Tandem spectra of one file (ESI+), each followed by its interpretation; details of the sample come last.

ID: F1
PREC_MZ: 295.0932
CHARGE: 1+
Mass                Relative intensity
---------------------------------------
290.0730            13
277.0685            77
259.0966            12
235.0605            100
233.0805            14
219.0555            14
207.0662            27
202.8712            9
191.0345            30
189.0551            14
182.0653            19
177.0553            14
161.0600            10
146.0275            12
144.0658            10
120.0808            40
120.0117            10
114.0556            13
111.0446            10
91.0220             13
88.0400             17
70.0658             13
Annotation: Fragments with one fitting formula: 144.0658 C6H10NO3+, 120.0808 C8H10N+, 114.0556 C5H8NO2+, 111.0446 C6H7O2+, 88.0400 C3H6NO2+, 70.0658 C4H8N+. Commonly read as 120.0808 (phenylalanine immonium), though other structures fit. No formula scored well. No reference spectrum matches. Retention 7.1 min.

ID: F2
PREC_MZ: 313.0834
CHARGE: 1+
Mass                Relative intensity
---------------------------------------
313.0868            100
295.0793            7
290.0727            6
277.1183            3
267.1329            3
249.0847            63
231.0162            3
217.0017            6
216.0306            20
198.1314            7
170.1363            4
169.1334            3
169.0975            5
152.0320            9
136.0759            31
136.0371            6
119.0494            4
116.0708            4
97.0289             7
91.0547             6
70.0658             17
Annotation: Fragments with one fitting formula: 116.0708 C5H10NO2+, 97.0289 C5H5O2+, 91.0547 C7H7+, 70.0658 C4H8N+. Commonly read as 70.0658 (proline immonium), though other structures fit. No formula scored well. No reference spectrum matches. Retention 7.2 min.

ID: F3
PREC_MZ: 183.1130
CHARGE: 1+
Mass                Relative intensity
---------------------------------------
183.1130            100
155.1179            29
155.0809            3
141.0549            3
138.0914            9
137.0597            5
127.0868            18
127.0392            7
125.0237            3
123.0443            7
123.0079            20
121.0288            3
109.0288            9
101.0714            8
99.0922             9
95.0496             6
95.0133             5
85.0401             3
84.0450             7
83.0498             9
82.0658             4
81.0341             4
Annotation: Tentative composition C9H15N2O2+. Likely class: Carboxylic acids and derivatives. Retention 7.2 min.
Peak assignments: 81.0341 C5H5O+ (C4H10N2O lost); 82.0658 C5H8N+ (C4H7NO2 lost); 83.0498 C5H7O+ (C4H8N2O lost); 84.0450 C4H6NO+ (C5H9NO lost); 85.0401 C3H5N2O+ (C6H10O lost); 95.0133 C5H3O2+ (C4H12N2 lost); 95.0496 C6H7O+ (C3H8N2O lost); 99.0922 C5H11N2+ (C4H4O2 lost); 101.0714 C4H9N2O+ (C5H6O lost); 109.0288 C6H5O2+ (C3H10N2 lost); 123.0443 C7H7O2+ (C2H8N2 lost); 127.0868 C6H11N2O+ (C3H4O lost); 137.0597 C8H9O2+ (CH6N2 lost); 138.0914 C8H12NO+ (CH3NO lost); 155.1179 C8H15N2O+ (CO lost); 183.1130 C9H15N2O2+ (precursor)

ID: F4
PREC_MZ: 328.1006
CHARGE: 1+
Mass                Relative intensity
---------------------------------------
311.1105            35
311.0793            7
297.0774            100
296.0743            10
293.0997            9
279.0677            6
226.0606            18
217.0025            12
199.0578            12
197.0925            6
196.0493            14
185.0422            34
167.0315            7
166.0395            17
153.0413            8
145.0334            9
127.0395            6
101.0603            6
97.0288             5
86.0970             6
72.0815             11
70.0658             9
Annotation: Mass differences fit C5H7NO3 to 199.0578. Fragments with one fitting formula: 127.0395 C6H7O3+, 101.0603 C5H9O2+, 97.0288 C5H5O2+, 86.0970 C5H12N+, 72.0815 C4H10N+, 70.0658 C4H8N+. No formula scored well. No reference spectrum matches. Retention 7.2 min.

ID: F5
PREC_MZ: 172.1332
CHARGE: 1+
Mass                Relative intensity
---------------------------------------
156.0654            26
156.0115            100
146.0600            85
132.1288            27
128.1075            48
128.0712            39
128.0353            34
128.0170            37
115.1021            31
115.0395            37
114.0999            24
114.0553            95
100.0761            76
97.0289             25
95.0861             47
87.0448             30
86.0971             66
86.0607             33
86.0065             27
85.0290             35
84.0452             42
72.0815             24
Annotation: Ion C9H18NO2+, likely [M+H]+ of C9H17NO2; structure open. Retention 7.3 min.
Peak assignments: 72.0815 C4H10N+ (C5H8O2 lost); 84.0452 C4H6NO+ (C5H12O lost); 85.0290 C4H5O2+ (C5H13N lost); 86.0607 C4H8NO+ (C5H10O lost); 86.0971 C5H12N+ (C4H6O2 lost); 87.0448 C4H7O2+ (C5H11N lost); 95.0861 C7H11+ (C2H7NO2 lost); 100.0761 C5H10NO+ (C4H8O lost); 114.0553 C5H8NO2+ (C4H10 lost); 128.0712 C6H10NO2+ (C3H8 lost); 128.1075 C7H14NO+ (C2H4O lost)

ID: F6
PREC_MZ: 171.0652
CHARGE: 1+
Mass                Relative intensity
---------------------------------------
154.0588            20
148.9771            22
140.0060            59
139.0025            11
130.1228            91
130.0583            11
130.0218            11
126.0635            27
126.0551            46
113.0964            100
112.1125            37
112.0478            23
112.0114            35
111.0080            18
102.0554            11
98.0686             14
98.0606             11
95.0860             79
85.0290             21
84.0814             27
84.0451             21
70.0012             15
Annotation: Fragments with one fitting formula: 126.0551 C6H8NO2+, 111.0080 C5H3O3+, 102.0554 C4H8NO2+, 98.0606 C5H8NO+, 95.0860 C7H11+, 85.0290 C4H5O2+. No formula scored well. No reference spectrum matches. Retention 7.3 min.

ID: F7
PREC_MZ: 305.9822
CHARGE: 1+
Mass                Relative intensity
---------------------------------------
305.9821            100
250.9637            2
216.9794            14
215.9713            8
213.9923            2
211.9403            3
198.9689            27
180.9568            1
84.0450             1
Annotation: Reads as inorganic or metal-containing ion. Retention 7.3 min.

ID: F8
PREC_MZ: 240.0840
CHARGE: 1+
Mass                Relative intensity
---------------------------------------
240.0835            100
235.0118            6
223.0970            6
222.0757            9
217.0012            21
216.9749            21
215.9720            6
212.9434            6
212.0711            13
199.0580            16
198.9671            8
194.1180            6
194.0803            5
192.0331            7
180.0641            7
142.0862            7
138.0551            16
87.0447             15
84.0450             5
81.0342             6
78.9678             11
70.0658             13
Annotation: Mass differences fit C2H4O2 to 180.0641. Fragments with one fitting formula: 87.0447 C4H7O2+, 84.0450 C4H6NO+, 81.0342 C5H5O+, 70.0658 C4H8N+. Commonly read as 84.0450 (glutamate or glutamine fragment), 70.0658 (proline immonium), though other structures fit. No formula scored well. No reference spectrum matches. Retention 7.4 min.

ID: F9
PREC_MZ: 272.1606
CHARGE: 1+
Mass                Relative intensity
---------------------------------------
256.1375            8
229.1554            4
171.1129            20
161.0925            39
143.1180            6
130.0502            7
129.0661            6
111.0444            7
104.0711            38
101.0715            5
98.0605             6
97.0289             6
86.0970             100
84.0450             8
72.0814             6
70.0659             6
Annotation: Tentative composition C12H22N3O4+. Retention 7.4 min.
Peak assignments: 70.0659 C4H8N+; 72.0814 C4H10N+; 84.0450 C4H6NO+ (C8H16N2O3 lost); 86.0970 C5H12N+ (C7H10N2O4 lost); 97.0289 C5H5O2+ (C7H17N3O2 lost); 98.0605 C5H8NO+ (C7H14N2O3 lost); 101.0715 C4H9N2O+ (C8H13NO3 lost); 104.0711 C4H10NO2+ (C8H12N2O2 lost); 111.0444 C6H7O2+ (C6H15N3O2 lost); 129.0661 C5H9N2O2+ (C7H13NO2 lost); 130.0502 C5H8NO3+ (C7H14N2O lost); 143.1180 C7H15N2O+ (C5H7NO3 lost); 161.0925 C6H13N2O3+ (C6H9NO lost); 171.1129 C8H15N2O2+ (C4H7NO2 lost); 229.1554 C11H21N2O3+ (HNCO lost)

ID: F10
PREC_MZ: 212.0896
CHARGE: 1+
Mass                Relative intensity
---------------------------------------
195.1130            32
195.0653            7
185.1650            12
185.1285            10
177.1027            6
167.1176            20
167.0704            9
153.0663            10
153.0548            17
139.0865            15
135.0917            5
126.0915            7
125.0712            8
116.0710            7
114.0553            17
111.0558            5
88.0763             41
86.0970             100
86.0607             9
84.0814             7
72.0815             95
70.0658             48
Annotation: Fragments with one fitting formula: 153.0663 C7H9N2O2+, 139.0865 C7H11N2O+, 135.0917 C8H11N2+, 126.0915 C7H12NO+, 116.0710 C5H10NO2+, 114.0553 C5H8NO2+, 88.0763 C4H10NO+, 86.0970 C5H12N+, 86.0607 C4H8NO+, 84.0814 C5H10N+, 72.0815 C4H10N+, 70.0658 C4H8N+. Commonly read as 86.0970 (leucine or isoleucine immonium), 70.0658 (proline immonium), though other structures fit. No formula scored well. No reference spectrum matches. Retention 7.5 min.

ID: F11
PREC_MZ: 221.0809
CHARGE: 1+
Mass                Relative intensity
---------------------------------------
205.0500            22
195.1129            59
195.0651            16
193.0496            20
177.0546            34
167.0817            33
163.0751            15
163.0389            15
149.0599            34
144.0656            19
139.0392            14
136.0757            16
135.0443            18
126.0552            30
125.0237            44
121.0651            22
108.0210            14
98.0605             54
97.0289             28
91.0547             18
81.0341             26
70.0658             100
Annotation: Mass differences fit C2H4 to 193.0496. Fragments with one fitting formula: 167.0817 C8H11N2O2+, 144.0656 C6H10NO3+, 139.0392 C7H7O3+, 126.0552 C6H8NO2+, 125.0237 C6H5O3+, 121.0651 C8H9O+, 98.0605 C5H8NO+, 97.0289 C5H5O2+, 91.0547 C7H7+, 81.0341 C5H5O+, 70.0658 C4H8N+. Commonly read as 91.0547 (benzyl or tropylium), 70.0658 (proline immonium), though other structures fit. No formula scored well. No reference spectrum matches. Retention 7.7 min.

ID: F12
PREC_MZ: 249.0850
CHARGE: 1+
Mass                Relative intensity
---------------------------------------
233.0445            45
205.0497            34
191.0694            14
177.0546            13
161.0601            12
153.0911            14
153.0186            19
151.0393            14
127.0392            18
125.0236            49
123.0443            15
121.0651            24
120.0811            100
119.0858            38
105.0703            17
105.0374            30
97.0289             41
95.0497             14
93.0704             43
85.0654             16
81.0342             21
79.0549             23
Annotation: Fragments with one fitting formula: 127.0392 C6H7O3+, 125.0236 C6H5O3+, 123.0443 C7H7O2+, 121.0651 C8H9O+, 120.0811 C8H10N+, 97.0289 C5H5O2+, 95.0497 C6H7O+, 93.0704 C7H9+, 85.0654 C5H9O+, 81.0342 C5H5O+, 79.0549 C6H7+. Commonly read as 120.0811 (phenylalanine immonium), though other structures fit. No formula scored well. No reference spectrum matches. Retention 7.7 min.

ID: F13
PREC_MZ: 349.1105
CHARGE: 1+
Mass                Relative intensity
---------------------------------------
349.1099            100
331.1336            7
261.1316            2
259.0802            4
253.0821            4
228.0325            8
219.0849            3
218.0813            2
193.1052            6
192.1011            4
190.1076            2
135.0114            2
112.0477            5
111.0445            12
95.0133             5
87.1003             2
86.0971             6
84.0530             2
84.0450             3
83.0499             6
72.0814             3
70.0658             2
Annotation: Fragments with one fitting formula: 111.0445 C6H7O2+, 95.0133 C5H3O2+, 86.0971 C5H12N+, 84.0450 C4H6NO+, 83.0499 C5H7O+, 72.0814 C4H10N+, 70.0658 C4H8N+. Commonly read as 86.0971 (leucine or isoleucine immonium), 84.0450 (glutamate or glutamine fragment), 70.0658 (proline immonium), though other structures fit. No formula scored well. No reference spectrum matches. Retention 7.8 min.

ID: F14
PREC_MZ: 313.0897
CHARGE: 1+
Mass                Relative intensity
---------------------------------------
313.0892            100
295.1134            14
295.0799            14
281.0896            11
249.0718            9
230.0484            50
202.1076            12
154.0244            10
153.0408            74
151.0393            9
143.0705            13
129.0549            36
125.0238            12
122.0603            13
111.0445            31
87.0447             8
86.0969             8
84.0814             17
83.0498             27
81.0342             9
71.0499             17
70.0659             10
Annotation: Mass differences fit H2O to 295.0799. Fragments with one fitting formula: 143.0705 C7H11O3+, 129.0549 C6H9O3+, 125.0238 C6H5O3+, 122.0603 C7H8NO+, 111.0445 C6H7O2+, 87.0447 C4H7O2+, 86.0969 C5H12N+, 84.0814 C5H10N+, 83.0498 C5H7O+, 81.0342 C5H5O+, 71.0499 C4H7O+. Commonly read as 84.0814 (lysine or pipecolate immonium), though other structures fit. No formula scored well. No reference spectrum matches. Retention 7.8 min.

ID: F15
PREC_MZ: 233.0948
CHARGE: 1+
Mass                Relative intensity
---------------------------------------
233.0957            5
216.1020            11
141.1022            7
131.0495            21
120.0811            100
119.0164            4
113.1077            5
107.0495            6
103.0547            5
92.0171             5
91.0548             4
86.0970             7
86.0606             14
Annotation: Formula candidates: C9H17N2O3S+ 0.85. Top candidate: [M+H]+ of C9H16N2O3S. Assuming C9H17N2O3S+: assigned ions: 141.1022 C7H13N2O+, 131.0495 C9H7O+, 120.0811 C8H10N+, 119.0164 C4H7O2S+, 113.1077 C6H13N2+, 107.0495 C7H7O+, 103.0547 C8H7+, 92.0171 C2H6NOS+, 91.0548 C7H7+, 86.0970 C5H12N+, 86.0606 C4H8NO+. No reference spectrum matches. Retention 7.8 min.

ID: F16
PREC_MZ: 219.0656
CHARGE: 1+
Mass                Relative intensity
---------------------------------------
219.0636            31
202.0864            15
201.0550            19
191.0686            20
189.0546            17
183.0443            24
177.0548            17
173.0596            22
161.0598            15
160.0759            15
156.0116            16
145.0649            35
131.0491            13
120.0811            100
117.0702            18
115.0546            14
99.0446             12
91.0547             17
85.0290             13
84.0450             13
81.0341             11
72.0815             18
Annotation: Mass differences fit H2O to 201.0550, 2 H2O to 183.0443, CH2O2 to 173.0596, C2H2O3 to 145.0649. Fragments with one fitting formula: 131.0491 C9H7O+, 117.0702 C9H9+, 115.0546 C9H7+, 99.0446 C5H7O2+, 91.0547 C7H7+, 85.0290 C4H5O2+, 84.0450 C4H6NO+, 81.0341 C5H5O+, 72.0815 C4H10N+. Commonly read as 91.0547 (benzyl or tropylium), though other structures fit. No formula scored well. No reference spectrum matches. Retention 7.9 min.

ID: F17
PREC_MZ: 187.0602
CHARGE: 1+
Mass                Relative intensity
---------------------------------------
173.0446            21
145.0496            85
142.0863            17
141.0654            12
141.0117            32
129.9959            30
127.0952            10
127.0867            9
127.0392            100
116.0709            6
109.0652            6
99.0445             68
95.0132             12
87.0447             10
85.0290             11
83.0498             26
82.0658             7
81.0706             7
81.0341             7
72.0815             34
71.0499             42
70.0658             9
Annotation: Ion C8H11O5+, likely [M+H]+ of C8H10O5; structure open. Retention 7.9 min.
Peak assignments: 71.0499 C4H7O+ (C4H4O4 lost); 81.0341 C5H5O+ (C3H6O4 lost); 81.0706 C6H9+ (C2H2O5 lost); 83.0498 C5H7O+ (C3H4O4 lost); 85.0290 C4H5O2+ (C4H6O3 lost); 87.0447 C4H7O2+ (C4H4O3 lost); 95.0132 C5H3O2+ (C3H8O3 lost); 99.0445 C5H7O2+ (C3H4O3 lost); 109.0652 C7H9O+ (CH2O4 lost); 127.0392 C6H7O3+ (C2H4O2 lost); 145.0496 C6H9O4+ (C2H2O lost); 173.0446 C7H9O5+ (CH2 lost)

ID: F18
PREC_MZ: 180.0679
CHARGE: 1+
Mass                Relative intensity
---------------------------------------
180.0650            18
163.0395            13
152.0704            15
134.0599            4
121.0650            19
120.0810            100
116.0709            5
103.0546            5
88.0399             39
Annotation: Fragments with one fitting formula: 116.0709 C5H10NO2+, 88.0399 C3H6NO2+. No formula scored well. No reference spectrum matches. Retention 7.9 min.

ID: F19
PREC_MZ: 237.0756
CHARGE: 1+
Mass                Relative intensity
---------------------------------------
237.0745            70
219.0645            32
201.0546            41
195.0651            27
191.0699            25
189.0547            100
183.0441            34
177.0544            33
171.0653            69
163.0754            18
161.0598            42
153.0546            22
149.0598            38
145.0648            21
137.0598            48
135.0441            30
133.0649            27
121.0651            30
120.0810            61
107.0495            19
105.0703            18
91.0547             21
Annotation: Mass differences fit H2O to 219.0645, 2 H2O to 201.0546, 3 H2O to 183.0441, C2H4O2 to 177.0544. Fragments with one fitting formula: 153.0546 C8H9O3+, 121.0651 C8H9O+, 107.0495 C7H7O+, 105.0703 C8H9+, 91.0547 C7H7+. Commonly read as 91.0547 (benzyl or tropylium), though other structures fit. No formula scored well. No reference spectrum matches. Retention 7.9 min.

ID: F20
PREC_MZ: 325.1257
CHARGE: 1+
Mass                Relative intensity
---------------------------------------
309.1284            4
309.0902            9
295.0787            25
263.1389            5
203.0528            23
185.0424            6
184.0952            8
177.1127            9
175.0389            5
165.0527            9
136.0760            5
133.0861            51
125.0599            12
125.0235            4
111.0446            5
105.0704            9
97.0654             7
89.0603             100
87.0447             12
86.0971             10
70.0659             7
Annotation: Fragments with one fitting formula: 133.0861 C6H13O3+, 125.0599 C7H9O2+, 111.0446 C6H7O2+, 105.0704 C8H9+, 97.0654 C6H9O+, 89.0603 C4H9O2+, 87.0447 C4H7O2+, 86.0971 C5H12N+, 70.0659 C4H8N+. Commonly read as 133.0861 (polyethylene glycol unit), 89.0603 (polyethylene glycol unit), though other structures fit. No formula scored well. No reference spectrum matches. Retention 8.1 min.

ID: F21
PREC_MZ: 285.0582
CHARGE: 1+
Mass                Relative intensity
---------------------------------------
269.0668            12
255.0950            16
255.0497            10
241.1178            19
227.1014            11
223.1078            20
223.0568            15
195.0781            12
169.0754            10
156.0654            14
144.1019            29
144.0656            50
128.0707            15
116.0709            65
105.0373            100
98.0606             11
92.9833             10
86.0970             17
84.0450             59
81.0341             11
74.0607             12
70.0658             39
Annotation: Fragments with one fitting formula: 98.0606 C5H8NO+, 84.0450 C4H6NO+, 81.0341 C5H5O+, 74.0607 C3H8NO+, 70.0658 C4H8N+. Commonly read as 84.0450 (glutamate or glutamine fragment), 70.0658 (proline immonium), though other structures fit. No formula scored well. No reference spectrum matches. Retention 8.1 min.

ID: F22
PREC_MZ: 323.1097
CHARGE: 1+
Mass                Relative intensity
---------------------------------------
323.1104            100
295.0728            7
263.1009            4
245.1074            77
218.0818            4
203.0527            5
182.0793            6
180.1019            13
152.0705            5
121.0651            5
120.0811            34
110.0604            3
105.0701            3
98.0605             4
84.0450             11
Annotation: Fragments with one fitting formula: 121.0651 C8H9O+, 120.0811 C8H10N+, 98.0605 C5H8NO+, 84.0450 C4H6NO+. Commonly read as 120.0811 (phenylalanine immonium), though other structures fit. No formula scored well. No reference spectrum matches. Retention 8.1 min.

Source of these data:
Source given for the study: Streptomyces
Mass spectrometer: Q Exactive
Genotype: wild type
Extract: methanol
Title: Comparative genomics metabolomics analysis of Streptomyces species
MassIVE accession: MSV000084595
